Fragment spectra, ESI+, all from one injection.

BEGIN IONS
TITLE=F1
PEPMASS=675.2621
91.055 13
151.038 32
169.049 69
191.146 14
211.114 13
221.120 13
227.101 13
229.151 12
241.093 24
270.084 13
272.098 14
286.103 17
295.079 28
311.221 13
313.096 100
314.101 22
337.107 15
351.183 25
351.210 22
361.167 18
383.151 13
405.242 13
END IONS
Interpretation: Best ion formula, uncertain: C34H43O14+. (p = 0.60). RT 3.5 min.
Annotated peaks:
  91.055: C7H7+
  151.038: C8H7O3+
  169.049: C8H9O4+
  241.093: C8H17O8+
  295.079: C14H15O7+
  311.221: C18H31O4+
  337.107: C20H17O5+
  351.210: C27H27+
  361.167: C13H29O11+
  405.242: C27H33O3+

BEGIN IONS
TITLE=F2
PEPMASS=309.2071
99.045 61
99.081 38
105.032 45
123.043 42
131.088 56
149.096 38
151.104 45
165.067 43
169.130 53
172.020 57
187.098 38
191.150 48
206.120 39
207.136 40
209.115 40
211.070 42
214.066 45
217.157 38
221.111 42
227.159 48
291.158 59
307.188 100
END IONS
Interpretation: Best ion formula, uncertain: C18H29O4+. This scan alone may not settle the call. RT 3.5 min.

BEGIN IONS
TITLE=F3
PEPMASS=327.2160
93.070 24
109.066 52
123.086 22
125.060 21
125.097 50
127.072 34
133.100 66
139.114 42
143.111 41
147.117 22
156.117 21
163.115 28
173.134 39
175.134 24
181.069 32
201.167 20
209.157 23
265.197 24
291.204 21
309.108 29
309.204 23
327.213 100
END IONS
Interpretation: Losses from the precursor: H2O to 309.204. Small ions: 147.117 C11H15+, 125.097 C8H13O+, 93.070 C7H9+. RT 3.4 min.

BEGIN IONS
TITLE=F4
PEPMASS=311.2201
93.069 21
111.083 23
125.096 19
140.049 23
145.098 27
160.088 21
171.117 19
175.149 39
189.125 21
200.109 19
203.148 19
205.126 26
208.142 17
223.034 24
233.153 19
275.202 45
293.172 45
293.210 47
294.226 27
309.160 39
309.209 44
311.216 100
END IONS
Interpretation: Losses from the precursor: H2O to 293.210. RT 3.4 min.

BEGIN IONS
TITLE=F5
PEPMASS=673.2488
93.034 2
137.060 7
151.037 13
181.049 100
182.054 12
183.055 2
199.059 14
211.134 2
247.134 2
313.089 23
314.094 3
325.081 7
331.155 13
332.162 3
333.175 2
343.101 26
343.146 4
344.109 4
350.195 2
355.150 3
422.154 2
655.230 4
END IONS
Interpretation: Likely formula C34H40O14 ([M+H]+, ion C34H41O14+). Class: Tannins. (p = 0.84). RT 3.5 min.
Annotated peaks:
  137.060: C8H9O2+
  181.049: C9H9O4+
  199.059: C9H11O5+
  313.089: C14H17O8+
  331.155: C19H23O5+
  343.101: C15H19O9+

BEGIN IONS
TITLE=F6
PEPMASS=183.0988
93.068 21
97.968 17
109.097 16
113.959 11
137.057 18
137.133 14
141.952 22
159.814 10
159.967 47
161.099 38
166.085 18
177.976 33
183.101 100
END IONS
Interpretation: Reads as inorganic or metal-containing ion. This scan alone may not settle the call. (p = 0.70). RT 3.4 min.

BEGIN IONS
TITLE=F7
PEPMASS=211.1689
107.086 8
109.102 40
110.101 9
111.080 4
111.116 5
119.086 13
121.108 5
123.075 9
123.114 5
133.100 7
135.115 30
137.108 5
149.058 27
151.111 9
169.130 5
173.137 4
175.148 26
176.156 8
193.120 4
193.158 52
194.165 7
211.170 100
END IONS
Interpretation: Likely formula C13H22O2 ([M+H]+, ion C13H23O2+). (p = 0.79). RT 3.6 min.
Annotated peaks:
  107.086: C8H11+
  109.102: C8H13+
  111.080: C7H11O+
  111.116: C8H15+
  133.100: C10H13+ (loss of C3H10O2)
  151.111: C10H15O+ (loss of C3H8O)
  175.148: C13H19+ (loss of 2 H2O)
  193.158: C13H21O+ (loss of H2O)
  211.170: precursor

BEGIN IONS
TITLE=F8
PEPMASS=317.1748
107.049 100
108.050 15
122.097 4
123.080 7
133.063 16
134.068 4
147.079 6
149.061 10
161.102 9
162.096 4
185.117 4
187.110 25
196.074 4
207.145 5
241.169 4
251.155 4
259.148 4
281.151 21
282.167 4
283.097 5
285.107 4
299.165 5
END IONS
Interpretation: Likely formula C19H24O4 ([M+H]+, ion C19H25O4+). (p = 0.84). RT 3.5 min.
Annotated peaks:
  107.049: C7H7O+
  123.080: C8H11O+
  133.063: C9H9O+
  147.079: C10H11O+
  149.061: C9H9O2+
  185.117: C10H17O3+
  187.110: C13H15O+
  281.151: C19H21O2+ (loss of 2 H2O)
  299.165: C19H23O3+ (loss of H2O)

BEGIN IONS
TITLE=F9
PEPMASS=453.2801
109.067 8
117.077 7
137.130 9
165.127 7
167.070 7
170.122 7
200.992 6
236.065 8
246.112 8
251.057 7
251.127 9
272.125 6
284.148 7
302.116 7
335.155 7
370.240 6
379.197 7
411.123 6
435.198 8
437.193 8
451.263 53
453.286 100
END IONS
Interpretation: Best ion formula, uncertain: C25H41O7+. This scan alone may not settle the call. RT 3.5 min.

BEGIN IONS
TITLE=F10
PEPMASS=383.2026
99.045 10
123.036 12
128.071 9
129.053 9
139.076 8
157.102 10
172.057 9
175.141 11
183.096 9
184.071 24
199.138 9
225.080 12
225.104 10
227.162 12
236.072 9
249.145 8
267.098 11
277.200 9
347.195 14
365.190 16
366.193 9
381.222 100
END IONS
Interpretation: Losses from the precursor: H2O to 365.190. Small ions: 157.102 C12H13+, 128.071 C6H10NO2+, 99.045 C5H7O2+. RT 3.4 min.

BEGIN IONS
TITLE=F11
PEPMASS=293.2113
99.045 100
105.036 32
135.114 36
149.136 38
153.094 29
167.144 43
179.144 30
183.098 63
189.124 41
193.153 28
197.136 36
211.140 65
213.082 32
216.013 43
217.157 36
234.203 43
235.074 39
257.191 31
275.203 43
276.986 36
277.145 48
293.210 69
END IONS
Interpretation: Best ion formula, uncertain: C18H29O3+. Some main peaks are unassigned, so the spectrum may be mixed. RT 3.4 min.

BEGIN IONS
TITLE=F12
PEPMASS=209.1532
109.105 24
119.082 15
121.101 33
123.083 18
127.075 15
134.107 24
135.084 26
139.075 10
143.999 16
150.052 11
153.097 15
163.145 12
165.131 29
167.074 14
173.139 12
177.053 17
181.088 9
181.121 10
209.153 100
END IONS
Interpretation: Likely formula C13H20O2 ([M+H]+, ion C13H21O2+). RT 3.5 min.

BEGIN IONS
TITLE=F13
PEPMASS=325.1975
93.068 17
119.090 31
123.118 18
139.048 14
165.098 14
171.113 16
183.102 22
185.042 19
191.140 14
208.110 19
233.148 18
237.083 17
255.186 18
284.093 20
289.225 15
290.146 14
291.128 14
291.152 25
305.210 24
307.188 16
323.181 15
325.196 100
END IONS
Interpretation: Best ion formula, uncertain: C16H30NaO5+. RT 3.6 min.

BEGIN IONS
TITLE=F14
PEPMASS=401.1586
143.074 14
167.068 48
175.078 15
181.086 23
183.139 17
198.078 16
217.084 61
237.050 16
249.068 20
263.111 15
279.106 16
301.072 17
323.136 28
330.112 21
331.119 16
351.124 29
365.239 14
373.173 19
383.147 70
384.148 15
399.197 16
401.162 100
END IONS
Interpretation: Composition C22H25O7+; not identified further. Some main peaks are unassigned, so the spectrum may be mixed. RT 3.7 min.

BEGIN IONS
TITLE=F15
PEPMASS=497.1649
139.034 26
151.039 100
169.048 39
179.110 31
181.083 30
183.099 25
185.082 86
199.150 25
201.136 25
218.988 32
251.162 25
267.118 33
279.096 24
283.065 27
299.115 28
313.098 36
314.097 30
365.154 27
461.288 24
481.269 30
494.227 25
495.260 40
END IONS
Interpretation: Composition C23H29O12+; not identified further. This scan alone may not settle the call. Some main peaks are unassigned, so the spectrum may be mixed. RT 3.3 min.

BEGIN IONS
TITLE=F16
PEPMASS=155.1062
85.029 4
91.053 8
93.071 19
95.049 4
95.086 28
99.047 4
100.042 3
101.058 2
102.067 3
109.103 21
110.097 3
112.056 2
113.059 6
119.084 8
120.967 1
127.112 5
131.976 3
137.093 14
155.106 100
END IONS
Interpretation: Likely formula C9H14O2 ([M+H]+, ion C9H15O2+). (p = 0.88). RT 3.6 min.
Annotated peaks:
  85.029: C4H5O2+ (loss of C5H10)
  91.053: C7H7+ (loss of C2H8O2)
  93.071: C7H9+ (loss of C2H6O2)
  95.049: C6H7O+ (loss of C3H8O)
  95.086: C7H11+ (loss of C2H4O2)
  101.058: C5H9O2+ (loss of C4H6)
  113.059: C6H9O2+ (loss of C3H6)
  119.084: C9H11+ (loss of 2 H2O)
  127.112: C8H15O+ (loss of CO)
  155.106: precursor
Chance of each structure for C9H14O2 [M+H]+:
  0.13 5-pent-1-enyloxolan-2-one, CCCC=CC1CCC(=O)O1
  0.04 5-(3-methylbut-1-enyl)oxolan-2-one, CC(C)C=CC1CCC(=O)O1
  0.83 other

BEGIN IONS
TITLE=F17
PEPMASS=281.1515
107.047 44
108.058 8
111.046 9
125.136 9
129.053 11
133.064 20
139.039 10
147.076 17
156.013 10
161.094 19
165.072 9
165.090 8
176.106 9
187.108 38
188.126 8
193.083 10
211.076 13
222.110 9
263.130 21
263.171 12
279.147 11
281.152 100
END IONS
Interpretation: Best ion formula, uncertain: C19H21O2+. This scan alone may not settle the call. Some main peaks are unassigned, so the spectrum may be mixed. RT 3.5 min.

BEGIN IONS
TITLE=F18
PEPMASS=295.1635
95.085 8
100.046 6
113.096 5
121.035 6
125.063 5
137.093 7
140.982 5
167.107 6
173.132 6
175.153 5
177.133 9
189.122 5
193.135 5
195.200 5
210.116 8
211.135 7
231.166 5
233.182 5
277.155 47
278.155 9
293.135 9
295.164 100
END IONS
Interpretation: Likely formula C15H22N2O4 ([M+H]+, ion C15H23N2O4+). This scan alone may not settle the call. (p = 0.78). RT 3.4 min.
Annotated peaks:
  95.085: C7H11+
  113.096: C7H13O+
  137.093: C4H13N2O3+
  167.107: C10H15O2+
  173.132: C13H17+
  189.122: C8H17N2O3+
  277.155: C15H21N2O3+ (loss of H2O)
  295.164: precursor

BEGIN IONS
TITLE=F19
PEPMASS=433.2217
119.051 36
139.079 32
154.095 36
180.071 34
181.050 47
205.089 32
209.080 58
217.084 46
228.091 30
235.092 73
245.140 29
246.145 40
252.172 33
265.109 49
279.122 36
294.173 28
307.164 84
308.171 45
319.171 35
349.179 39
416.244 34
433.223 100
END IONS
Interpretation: Best ion formula, uncertain: C24H33O7+. This spectrum alone may not be enough to confirm it. Some main peaks are unassigned, so the spectrum may be mixed. RT 3.6 min.

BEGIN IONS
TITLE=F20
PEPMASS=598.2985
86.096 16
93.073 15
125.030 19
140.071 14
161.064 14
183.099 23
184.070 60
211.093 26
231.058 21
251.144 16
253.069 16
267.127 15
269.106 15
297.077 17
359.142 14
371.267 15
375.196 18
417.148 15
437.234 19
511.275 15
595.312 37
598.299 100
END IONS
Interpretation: Small ions: 140.071 C7H10NO2+, 86.096 C5H12N+. RT 3.7 min.

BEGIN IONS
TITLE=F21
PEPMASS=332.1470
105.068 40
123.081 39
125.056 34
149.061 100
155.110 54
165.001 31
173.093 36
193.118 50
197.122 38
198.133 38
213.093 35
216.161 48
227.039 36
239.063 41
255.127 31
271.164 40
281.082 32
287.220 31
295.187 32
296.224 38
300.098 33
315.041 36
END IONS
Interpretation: Best ion formula, uncertain: C18H22NO5+. This scan alone may not settle the call. RT 3.5 min.

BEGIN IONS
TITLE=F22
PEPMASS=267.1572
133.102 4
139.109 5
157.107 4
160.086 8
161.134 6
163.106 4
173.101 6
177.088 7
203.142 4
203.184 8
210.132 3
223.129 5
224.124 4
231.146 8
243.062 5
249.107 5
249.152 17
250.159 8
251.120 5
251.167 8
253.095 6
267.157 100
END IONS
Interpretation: Composition C15H23O4+; not identified further. This scan alone may not settle the call. RT 3.5 min.

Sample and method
Species: Homo sapiens
Acquired on: maXis
Preparation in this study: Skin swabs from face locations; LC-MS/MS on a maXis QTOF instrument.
Treatment: Colgate facial cleanser
Material: facial skin swab
Time: day 1, 8 hours after first use
Data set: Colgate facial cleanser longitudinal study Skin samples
